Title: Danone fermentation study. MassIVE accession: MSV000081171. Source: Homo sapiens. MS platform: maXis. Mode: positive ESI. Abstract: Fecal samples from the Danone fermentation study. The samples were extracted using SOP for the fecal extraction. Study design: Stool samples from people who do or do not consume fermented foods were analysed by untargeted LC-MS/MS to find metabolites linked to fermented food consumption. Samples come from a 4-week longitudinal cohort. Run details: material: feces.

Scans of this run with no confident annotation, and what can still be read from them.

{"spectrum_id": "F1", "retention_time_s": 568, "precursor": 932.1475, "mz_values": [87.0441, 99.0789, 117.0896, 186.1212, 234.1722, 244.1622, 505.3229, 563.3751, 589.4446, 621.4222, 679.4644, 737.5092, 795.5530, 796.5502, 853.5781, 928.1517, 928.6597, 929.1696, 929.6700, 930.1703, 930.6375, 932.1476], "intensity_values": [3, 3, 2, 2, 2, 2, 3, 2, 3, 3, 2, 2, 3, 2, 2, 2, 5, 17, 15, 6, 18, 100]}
Fragments with one fitting formula: 87.0441 C4H7O2+. No confident formula. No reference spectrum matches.

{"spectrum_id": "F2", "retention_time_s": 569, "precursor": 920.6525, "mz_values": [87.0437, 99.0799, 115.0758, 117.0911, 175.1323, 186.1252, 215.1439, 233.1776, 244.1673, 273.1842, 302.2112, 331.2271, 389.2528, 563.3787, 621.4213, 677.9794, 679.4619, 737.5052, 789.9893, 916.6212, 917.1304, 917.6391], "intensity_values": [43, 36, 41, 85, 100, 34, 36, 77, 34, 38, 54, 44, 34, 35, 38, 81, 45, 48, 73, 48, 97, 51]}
Fragments with one fitting formula: 117.0911 C6H13O2+, 115.0758 C6H11O2+, 87.0437 C4H7O2+. No confident formula. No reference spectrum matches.

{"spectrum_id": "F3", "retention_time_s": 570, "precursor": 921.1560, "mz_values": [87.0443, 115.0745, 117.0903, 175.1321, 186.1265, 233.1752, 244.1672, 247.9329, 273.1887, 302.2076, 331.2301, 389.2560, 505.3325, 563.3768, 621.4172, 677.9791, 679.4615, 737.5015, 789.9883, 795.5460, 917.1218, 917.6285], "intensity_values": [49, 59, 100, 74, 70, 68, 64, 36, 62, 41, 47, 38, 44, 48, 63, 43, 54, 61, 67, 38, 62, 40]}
Fragments with one fitting formula: 87.0443 C4H7O2+. No confident formula. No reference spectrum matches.

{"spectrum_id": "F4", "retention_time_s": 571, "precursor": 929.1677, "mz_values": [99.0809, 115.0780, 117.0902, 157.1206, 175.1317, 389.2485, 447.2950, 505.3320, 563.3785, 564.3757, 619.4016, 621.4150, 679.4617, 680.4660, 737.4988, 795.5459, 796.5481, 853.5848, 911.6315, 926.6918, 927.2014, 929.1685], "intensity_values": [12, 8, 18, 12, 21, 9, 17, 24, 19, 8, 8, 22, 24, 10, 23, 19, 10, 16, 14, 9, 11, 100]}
Fragments with one fitting formula: 99.0809 C6H11O+. No confident formula. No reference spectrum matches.

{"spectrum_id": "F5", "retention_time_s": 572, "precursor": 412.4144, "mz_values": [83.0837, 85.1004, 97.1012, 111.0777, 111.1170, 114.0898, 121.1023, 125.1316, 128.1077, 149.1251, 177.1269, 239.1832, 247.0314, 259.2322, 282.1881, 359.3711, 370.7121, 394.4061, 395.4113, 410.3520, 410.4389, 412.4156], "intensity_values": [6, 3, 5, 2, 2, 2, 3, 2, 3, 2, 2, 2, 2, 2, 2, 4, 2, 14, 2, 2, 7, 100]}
Ion formula probably C26H54NO2+.

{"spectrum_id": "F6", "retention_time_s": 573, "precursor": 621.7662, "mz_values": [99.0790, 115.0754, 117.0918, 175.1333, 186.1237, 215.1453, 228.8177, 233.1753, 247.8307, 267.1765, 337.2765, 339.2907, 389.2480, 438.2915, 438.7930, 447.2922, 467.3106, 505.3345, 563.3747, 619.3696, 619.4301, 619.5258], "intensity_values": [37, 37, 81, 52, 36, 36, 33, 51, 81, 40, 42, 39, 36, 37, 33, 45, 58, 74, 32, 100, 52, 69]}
Fragments with one fitting formula: 117.0918 C6H13O2+, 115.0754 C6H11O2+. No confident formula. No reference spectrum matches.

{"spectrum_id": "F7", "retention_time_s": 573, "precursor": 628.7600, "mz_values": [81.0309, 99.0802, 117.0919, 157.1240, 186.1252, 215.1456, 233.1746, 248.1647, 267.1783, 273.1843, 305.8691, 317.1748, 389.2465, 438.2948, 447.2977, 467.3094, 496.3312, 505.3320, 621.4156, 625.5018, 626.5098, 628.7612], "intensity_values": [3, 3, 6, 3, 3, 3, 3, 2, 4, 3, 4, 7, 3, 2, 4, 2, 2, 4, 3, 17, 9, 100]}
Reads as inorganic or metal-containing ion. A better scan would help confirm this.

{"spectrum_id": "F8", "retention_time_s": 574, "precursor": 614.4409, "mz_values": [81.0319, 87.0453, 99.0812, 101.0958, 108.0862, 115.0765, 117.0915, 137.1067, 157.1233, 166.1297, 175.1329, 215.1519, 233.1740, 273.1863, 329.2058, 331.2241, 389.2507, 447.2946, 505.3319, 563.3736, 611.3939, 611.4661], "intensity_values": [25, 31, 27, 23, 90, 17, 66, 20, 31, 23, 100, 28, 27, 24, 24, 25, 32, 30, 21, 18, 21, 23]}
Fragments with one fitting formula: 137.1067 C8H13N2+, 117.0915 C6H13O2+, 99.0812 C6H11O+. No confident formula. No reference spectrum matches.

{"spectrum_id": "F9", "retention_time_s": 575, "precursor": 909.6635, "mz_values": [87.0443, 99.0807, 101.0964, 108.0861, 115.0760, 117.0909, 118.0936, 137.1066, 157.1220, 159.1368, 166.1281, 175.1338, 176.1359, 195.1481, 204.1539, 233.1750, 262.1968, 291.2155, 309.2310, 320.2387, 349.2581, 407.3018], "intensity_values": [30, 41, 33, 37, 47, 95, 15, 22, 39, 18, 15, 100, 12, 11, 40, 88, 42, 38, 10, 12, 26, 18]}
Fragments with one fitting formula: 137.1066 C8H13N2+, 115.0760 C6H11O2+, 101.0964 C6H13O+, 99.0807 C6H11O+, 87.0443 C4H7O2+. No confident formula. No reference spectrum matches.

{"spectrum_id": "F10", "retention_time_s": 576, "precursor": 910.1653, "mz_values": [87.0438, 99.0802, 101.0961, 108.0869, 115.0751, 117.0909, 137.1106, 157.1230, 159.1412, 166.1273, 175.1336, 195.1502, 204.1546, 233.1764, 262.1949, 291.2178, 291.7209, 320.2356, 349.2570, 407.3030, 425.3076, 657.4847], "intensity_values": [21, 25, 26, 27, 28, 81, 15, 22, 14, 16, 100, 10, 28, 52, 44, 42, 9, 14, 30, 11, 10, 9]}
Fragments with one fitting formula: 157.1230 C9H17O2+, 87.0438 C4H7O2+. No confident formula. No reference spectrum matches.

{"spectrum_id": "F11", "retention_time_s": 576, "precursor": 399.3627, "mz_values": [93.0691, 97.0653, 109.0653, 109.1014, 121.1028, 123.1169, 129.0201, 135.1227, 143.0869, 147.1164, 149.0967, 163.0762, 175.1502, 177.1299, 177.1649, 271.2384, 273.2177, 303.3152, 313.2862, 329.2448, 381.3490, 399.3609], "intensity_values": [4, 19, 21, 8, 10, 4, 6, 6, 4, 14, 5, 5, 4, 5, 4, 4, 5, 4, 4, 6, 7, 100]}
Ion formula probably C28H47O+.

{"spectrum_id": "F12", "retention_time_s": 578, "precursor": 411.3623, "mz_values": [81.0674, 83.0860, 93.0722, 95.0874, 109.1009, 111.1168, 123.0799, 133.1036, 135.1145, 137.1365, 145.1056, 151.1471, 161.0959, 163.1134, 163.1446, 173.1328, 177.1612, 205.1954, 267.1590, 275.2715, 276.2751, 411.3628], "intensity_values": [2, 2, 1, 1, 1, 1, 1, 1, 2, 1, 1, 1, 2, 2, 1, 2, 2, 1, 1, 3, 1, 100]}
Likely formula C29H46O ([M+H]+, ion C29H47O+).

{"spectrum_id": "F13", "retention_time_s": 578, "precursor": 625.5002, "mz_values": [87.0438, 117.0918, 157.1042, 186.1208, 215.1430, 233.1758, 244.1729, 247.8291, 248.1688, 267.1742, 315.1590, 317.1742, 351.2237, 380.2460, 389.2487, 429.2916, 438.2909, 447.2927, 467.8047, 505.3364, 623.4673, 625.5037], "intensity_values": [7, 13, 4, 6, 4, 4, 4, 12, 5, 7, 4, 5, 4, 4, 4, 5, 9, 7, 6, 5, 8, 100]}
Fragments with one fitting formula: 117.0918 C6H13O2+, 87.0438 C4H7O2+. No confident formula. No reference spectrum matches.

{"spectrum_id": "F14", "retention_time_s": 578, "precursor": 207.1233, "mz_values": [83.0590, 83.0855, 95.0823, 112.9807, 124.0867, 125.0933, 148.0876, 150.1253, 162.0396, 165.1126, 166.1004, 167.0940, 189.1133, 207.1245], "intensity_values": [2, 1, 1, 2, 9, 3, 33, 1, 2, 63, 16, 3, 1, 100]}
Composition C10H15N4O+; not identified further. A better scan would help confirm this.

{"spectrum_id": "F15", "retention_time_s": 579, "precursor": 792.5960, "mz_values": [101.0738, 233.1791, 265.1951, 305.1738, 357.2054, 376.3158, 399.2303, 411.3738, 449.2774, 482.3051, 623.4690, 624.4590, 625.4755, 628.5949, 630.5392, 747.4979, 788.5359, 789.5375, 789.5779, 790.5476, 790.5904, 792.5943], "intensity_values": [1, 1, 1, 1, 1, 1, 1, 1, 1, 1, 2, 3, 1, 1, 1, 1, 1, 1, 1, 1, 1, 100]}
A weak lead: HexCer 38:2;O3, C44H83NO9, [M+Na]+.
